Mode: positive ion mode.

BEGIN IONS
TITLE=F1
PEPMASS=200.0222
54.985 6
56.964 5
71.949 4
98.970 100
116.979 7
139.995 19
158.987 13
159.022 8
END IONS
Reads as calcium adduct ion (CaC6H10NO4+). This scan alone may not settle the call. Estimated probability 0.78. RT = 0.1 min

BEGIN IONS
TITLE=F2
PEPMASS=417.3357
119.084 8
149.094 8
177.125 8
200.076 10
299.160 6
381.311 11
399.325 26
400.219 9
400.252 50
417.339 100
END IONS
Ion C27H45O3+, likely [M+H]+ of C27H44O3; structure open. RT = 1.2 min

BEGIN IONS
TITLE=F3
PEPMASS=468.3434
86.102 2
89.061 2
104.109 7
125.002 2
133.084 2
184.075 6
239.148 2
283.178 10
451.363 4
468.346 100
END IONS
Composition C23H51NO6P+; not identified further. This scan alone may not settle the call. RT = 1.6 min

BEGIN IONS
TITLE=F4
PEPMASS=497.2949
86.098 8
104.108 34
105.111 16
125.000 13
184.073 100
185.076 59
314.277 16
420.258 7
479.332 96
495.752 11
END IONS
Tentative composition C22H46N2O8P+. RT = 1.6 min

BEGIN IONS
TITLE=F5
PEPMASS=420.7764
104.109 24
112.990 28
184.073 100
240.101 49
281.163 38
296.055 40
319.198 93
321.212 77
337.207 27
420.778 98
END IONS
Not annotated. RT = 1.9 min

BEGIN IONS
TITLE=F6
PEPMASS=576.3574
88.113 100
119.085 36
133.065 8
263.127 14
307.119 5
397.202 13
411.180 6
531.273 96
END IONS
Low-mass fragments fit 119.085 C9H11+, 88.113 C5H14N+. RT = 2.1 min

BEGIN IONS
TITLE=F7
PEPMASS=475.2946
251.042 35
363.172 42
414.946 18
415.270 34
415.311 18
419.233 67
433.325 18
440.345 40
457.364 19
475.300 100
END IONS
Neutral losses: C4H8 to 419.233. RT = 3.3 min

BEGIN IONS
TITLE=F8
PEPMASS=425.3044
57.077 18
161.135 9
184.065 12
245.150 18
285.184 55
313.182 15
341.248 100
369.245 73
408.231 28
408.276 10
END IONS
Neutral losses: C4H8 to 369.245. Candidate ion formulas, none certain: C28H41O3+ (38% of fragment height). RT = 3.4 min

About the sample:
Organism: Rattus norvegicus
Run details: feeding state: Fed; time: 52 weeks of diet; genotype: high capacity runner; method: reversed phase LC-QTOF; treatment: ad libitum feeding; material: plasma
Dataset: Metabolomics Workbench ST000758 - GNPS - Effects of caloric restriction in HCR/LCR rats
